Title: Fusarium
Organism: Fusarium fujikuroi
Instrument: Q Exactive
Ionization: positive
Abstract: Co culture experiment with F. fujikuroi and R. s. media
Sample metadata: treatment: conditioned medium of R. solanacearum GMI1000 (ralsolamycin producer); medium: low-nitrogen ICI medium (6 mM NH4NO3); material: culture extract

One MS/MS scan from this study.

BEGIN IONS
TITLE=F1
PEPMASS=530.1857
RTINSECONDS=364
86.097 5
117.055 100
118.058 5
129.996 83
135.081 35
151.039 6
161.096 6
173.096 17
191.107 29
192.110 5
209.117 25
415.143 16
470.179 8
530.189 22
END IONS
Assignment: Fragments with one fitting formula: 135.081 C9H11O+, 117.055 C5H9O3+.
